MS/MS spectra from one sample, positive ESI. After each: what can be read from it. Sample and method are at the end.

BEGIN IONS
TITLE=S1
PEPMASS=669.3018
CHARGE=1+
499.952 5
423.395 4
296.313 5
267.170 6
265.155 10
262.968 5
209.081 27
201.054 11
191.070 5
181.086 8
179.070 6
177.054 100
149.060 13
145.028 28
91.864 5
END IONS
Ion formula probably C35H45N2O11+. Confidence 0.78. RT 215 s.
Peaks:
  145.028 C9H5O2+
  149.060 C9H9O2+
  177.054 C10H9O3+
  179.070 C10H11O3+
  181.086 C10H13O3+
  191.070 C11H11O3+
  201.054 C12H9O3+
  209.081 C11H13O4+
  265.155 C14H21N2O3+
  267.170 C14H23N2O3+

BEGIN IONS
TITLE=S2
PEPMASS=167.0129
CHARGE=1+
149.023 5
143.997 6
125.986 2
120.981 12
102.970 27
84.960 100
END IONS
Likely inorganic or metal-containing ion. Confidence 0.80. RT 223 s.

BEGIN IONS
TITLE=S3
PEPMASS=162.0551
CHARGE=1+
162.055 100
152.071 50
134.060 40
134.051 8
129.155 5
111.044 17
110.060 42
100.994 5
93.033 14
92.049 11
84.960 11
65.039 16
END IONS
Ion formula C9H8NO2+; adduct and structure open. RT 228 s.

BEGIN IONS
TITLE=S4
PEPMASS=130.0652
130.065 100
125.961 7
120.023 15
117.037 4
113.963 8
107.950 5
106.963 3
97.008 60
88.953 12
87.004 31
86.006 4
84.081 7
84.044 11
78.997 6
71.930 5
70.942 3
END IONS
Ion formula C9H8N+; adduct and structure open. This scan alone may not settle the call. Much of the strong signal is not assigned to this ion. RT 224 s.

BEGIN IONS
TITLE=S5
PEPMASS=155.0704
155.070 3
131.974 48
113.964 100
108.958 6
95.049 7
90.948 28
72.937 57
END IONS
Ion formula C8H11O3+; adduct and structure open. Much of the strong signal is not assigned to this ion. RT 224 s.

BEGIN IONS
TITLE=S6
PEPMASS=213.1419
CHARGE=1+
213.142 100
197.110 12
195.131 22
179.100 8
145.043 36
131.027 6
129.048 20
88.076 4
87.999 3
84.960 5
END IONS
Precursor loses H2O to 195.131. RT 219 s.

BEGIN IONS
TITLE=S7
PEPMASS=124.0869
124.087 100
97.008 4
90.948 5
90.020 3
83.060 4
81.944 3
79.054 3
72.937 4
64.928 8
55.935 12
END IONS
Ion formula C6H10N3+; adduct and structure open. This scan alone may not settle the call. RT 212 s.

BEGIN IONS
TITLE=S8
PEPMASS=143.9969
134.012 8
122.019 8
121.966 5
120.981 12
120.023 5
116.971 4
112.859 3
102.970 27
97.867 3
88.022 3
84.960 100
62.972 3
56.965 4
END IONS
Likely inorganic or metal-containing ion. Confidence 0.80. RT 219 s.

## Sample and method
Source given for the study: environmental samples
MS platform: Q Exactive
Study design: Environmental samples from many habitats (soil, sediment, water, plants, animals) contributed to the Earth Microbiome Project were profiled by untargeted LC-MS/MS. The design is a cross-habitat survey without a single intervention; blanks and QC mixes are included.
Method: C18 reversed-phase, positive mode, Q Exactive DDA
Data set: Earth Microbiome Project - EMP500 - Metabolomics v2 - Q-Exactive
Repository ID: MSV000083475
